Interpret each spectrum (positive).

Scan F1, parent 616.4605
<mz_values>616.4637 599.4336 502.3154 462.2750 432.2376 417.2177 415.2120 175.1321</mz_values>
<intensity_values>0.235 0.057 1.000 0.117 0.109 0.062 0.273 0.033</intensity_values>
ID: Ion formula probably C30H66NO11+. A better scan would help confirm this. Some main peaks are unassigned, so the spectrum may be mixed. Retention 0.7 min.

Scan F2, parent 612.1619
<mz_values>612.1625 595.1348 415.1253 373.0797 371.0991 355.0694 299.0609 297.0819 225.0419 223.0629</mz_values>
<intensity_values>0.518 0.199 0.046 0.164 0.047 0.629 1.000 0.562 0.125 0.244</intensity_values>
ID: Reads as siloxane background ion. Retention 5.3 min.

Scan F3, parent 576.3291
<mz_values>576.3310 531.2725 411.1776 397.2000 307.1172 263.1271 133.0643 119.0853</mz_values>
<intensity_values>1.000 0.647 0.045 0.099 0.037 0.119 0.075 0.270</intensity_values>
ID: Mass differences fit C2H7N to 531.2725. Low-mass fragments fit 119.0853 C9H11+. Ranked ion formulas (unconfirmed): C28H51NO9P+ 0.23; C35H46NO6+ 0.13. Retention 2.2 min.

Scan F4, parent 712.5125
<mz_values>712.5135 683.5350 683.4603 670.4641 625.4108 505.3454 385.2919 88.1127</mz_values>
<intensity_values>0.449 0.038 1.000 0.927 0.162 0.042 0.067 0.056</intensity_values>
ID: Mass differences fit C3H6 to 670.4641. Low-mass fragments fit 88.1127 C5H14N+. Retention 5.0 min.

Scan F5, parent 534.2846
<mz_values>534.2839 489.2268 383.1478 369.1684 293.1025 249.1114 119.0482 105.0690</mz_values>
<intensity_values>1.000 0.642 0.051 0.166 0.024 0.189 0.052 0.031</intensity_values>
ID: Mass differences fit C2H7N to 489.2268. Ranked ion formulas (unconfirmed): C27H45NNaO6S+ 0.11. Retention 1.5 min.

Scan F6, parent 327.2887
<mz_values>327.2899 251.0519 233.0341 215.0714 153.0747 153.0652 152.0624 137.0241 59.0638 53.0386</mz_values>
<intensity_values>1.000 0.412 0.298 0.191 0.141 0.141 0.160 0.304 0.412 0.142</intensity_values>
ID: Ion formula probably C20H39O3+. A better scan would help confirm this. Retention 3.1 min.

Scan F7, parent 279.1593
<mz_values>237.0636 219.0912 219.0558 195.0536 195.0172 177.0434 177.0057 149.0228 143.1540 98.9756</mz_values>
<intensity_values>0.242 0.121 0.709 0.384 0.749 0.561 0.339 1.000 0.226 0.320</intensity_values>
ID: Likely formula C16H22O4 ([M+H]+, ion C16H23O4+). Some main peaks are unassigned, so the spectrum may be mixed. Retention 3.4 min.

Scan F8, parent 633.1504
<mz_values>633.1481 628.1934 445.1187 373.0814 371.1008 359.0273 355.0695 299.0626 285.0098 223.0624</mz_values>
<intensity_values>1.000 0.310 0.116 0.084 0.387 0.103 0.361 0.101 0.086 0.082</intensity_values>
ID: Reads as siloxane background ion. Retention 3.9 min.

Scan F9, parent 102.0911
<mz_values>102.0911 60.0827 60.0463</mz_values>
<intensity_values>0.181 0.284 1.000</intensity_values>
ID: Ion formula probably C5H12NO+. Some main peaks are unassigned, so the spectrum may be mixed. Retention 1.1 min.

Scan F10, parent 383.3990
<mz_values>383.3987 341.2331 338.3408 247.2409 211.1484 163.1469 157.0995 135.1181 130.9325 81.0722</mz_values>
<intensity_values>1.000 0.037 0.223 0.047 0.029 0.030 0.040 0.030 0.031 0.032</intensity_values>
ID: Ion formula probably C24H51N2O+. Retention 4.7 min.

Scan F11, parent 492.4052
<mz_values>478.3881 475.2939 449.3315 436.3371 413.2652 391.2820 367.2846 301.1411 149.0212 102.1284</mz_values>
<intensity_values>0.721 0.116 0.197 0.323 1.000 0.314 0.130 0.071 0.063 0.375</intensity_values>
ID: Ion formula probably C30H54NO4+. A better scan would help confirm this. Some main peaks are unassigned, so the spectrum may be mixed. Retention 3.5 min.

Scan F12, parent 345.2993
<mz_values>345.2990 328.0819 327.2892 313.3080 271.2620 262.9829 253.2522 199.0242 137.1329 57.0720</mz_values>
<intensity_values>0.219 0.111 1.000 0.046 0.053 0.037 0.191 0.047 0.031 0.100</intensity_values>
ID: A weak lead: MG 17:0, C20H40O4, [M+H]+. Retention 3.3 min.
Assigned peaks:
  m/z 253.2522 C17H33O+ loss of C3H8O3
  m/z 271.2620 C17H35O2+ loss of C3H6O2
  m/z 327.2892 C20H39O3+ loss of H2O
  m/z 345.2990 C20H41O4+ precursor

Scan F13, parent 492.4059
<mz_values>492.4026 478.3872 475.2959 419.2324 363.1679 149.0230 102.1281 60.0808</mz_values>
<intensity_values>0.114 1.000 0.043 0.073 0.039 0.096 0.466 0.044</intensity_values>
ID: Ion formula probably C30H54NO4+. Retention 4.2 min.
Assigned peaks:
  m/z 60.0808 C3H10N+
  m/z 102.1281 C6H16N+
  m/z 149.0230 C8H5O3+
  m/z 478.3872 C29H52NO4+ loss of CH2
  m/z 492.4026 C30H54NO4+ precursor

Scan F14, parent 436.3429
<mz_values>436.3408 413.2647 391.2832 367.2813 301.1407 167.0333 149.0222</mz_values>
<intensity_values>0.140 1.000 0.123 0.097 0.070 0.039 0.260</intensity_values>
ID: The ion is C26H46NO4+. A better scan would help confirm this. Some main peaks are unassigned, so the spectrum may be mixed. Retention 3.5 min.

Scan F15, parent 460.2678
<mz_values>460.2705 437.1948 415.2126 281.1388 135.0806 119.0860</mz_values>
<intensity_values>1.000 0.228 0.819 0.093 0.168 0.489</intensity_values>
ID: Ion formula probably C26H38NO6+. Retention 0.8 min.
Assigned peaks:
  m/z 119.0860 C9H11+
  m/z 135.0806 C9H11O+
  m/z 281.1388 C15H21O5+ loss of C11H17NO
  m/z 415.2126 C24H31O6+ loss of C2H7N
  m/z 460.2705 C26H38NO6+ precursor

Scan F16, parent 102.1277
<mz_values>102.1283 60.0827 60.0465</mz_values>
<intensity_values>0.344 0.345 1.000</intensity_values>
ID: Ion formula probably C6H16N+. Some main peaks are unassigned, so the spectrum may be mixed. Retention 2.3 min.

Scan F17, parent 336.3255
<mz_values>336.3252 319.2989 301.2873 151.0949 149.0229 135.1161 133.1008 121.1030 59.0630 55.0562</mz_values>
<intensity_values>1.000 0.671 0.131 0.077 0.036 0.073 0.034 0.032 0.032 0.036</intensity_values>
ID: Ion formula probably C22H42NO+. Retention 2.0 min.
Assigned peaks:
  m/z 133.1008 C10H13+
  m/z 135.1161 C10H15+
  m/z 301.2873 C22H37+ loss of H2O + NH3
  m/z 319.2989 C22H39O+ loss of NH3
  m/z 336.3252 C22H42NO+ precursor

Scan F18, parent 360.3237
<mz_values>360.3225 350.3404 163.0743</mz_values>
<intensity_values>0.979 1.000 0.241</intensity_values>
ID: Ion formula probably C22H43NNaO+. A better scan would help confirm this. Some main peaks are unassigned, so the spectrum may be mixed. Retention 4.5 min.

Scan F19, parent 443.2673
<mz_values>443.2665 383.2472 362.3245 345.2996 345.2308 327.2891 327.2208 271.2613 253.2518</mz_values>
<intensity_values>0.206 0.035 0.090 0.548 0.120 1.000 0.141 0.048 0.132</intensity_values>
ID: Ranked ion formulas (unconfirmed): C20H45O6P2+ 0.21. Retention 3.2 min.

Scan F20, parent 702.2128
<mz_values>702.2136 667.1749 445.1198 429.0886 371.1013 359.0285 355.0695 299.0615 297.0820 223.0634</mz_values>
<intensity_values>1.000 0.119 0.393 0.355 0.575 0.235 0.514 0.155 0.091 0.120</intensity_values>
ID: Reads as siloxane background ion. Retention 4.9 min.

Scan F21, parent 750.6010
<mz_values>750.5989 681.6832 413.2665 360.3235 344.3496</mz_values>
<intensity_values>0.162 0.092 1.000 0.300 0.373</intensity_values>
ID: Ranked ion formulas (unconfirmed): C41H85NO8P+ 0.26; C48H80NO5+ 0.22. Retention 4.6 min.

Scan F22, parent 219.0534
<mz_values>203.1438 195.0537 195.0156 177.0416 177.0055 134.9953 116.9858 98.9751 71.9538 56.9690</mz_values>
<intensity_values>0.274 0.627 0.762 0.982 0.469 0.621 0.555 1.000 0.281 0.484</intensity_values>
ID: Not annotated. Retention 1.1 min.

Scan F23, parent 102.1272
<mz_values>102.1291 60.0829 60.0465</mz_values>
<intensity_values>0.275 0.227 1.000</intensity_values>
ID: The ion is C6H16N+. Some main peaks are unassigned, so the spectrum may be mixed. Retention 0.8 min.

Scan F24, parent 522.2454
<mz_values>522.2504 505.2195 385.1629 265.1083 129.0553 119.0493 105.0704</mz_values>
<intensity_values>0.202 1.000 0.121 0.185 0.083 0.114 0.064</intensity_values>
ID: Mass differences fit NH3 to 505.2195. Low-mass fragments fit 105.0704 C8H9+. Ranked ion formulas (unconfirmed): C30H36NO7+ 0.36; C28H37NNaO7+ 0.20; C25H36N3O9+ 0.14. Retention 1.1 min.

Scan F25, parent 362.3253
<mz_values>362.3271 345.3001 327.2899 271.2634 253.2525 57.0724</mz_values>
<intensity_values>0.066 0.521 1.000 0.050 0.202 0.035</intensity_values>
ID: Probably MG 17:0, C20H40O4, as [M+NH4]+. Retention 3.3 min.
Assigned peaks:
  m/z 253.2525 C17H33O+ loss of C3H11NO3
  m/z 271.2634 C17H35O2+ loss of C3H9NO2
  m/z 327.2899 C20H39O3+ loss of H2O + NH3
  m/z 345.3001 C20H41O4+ loss of NH3
  m/z 362.3271 C20H44NO4+ precursor

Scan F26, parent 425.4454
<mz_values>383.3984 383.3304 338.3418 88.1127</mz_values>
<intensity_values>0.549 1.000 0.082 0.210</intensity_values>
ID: Ion formula probably C27H57N2O+. Some main peaks are unassigned, so the spectrum may be mixed. Retention 4.7 min.

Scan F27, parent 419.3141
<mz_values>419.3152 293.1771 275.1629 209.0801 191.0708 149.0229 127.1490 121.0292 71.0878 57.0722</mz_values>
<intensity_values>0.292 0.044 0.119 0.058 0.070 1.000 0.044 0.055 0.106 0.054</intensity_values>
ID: Tentatively Diisononyl phthalate, CC(C)CCCCCCOC(=O)c1ccccc1C(=O)OCCCCCCC(C)C or a related isomer (C26H42O4, [M+H]+). Retention 5.2 min.
Possible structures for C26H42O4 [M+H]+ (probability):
  64% Diisononyl phthalate, CC(C)CCCCCCOC(=O)c1ccccc1C(=O)OCCCCCCC(C)C
  8% Bis(3,5,5-trimethylhexyl) phthalate, CC(CCOC(=O)c1ccccc1C(=O)OCCC(C)CC(C)(C)C)CC(C)(C)C
  28% none of these
Assigned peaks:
  m/z 121.0292 C7H5O2+
  m/z 127.1490 C9H19+
  m/z 149.0229 C8H5O3+
  m/z 191.0708 C11H11O3+
  m/z 209.0801 C11H13O4+
  m/z 275.1629 C17H23O3+ loss of C9H20O
  m/z 293.1771 C17H25O4+ loss of C9H18
  m/z 419.3152 C26H43O4+ precursor

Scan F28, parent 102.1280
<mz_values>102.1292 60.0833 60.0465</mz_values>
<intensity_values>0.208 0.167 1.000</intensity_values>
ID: Ion formula probably C6H16N+. Some main peaks are unassigned, so the spectrum may be mixed. Retention 3.5 min.

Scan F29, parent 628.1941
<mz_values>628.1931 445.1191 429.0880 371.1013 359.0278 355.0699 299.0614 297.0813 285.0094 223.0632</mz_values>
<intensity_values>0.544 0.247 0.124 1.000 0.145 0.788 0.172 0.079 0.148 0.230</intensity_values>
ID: Reads as siloxane background ion. Retention 3.9 min.

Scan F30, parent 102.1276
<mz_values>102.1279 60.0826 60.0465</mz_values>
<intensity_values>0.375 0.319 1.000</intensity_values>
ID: Ion formula probably C6H16N+. Some main peaks are unassigned, so the spectrum may be mixed. Retention 4.8 min.

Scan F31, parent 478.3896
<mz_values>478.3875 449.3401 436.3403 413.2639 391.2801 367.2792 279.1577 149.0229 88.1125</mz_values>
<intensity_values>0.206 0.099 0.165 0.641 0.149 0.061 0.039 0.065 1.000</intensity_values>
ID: Ion formula probably C29H52NO4+. A better scan would help confirm this. Retention 3.5 min.
Assigned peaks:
  m/z 88.1125 C5H14N+
  m/z 149.0229 C8H5O3+
  m/z 436.3403 C26H46NO4+ loss of C3H6
  m/z 478.3875 C29H52NO4+ precursor

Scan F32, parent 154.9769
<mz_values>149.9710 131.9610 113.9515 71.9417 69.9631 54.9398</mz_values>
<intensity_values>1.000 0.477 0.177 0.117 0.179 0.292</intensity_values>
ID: Reads as inorganic or metal-containing ion. Retention 2.6 min.

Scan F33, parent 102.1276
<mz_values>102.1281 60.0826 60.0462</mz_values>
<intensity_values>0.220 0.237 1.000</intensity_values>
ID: Ion formula probably C6H16N+. Some main peaks are unassigned, so the spectrum may be mixed. Retention 1.3 min.

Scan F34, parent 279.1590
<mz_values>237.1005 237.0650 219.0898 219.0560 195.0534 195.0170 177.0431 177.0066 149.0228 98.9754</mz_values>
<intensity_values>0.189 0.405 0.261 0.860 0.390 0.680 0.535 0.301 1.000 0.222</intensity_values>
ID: Likely formula C16H22O4 ([M+H]+, ion C16H23O4+). Some main peaks are unassigned, so the spectrum may be mixed. Retention 5.2 min.

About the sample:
Run type: pooled QC
Data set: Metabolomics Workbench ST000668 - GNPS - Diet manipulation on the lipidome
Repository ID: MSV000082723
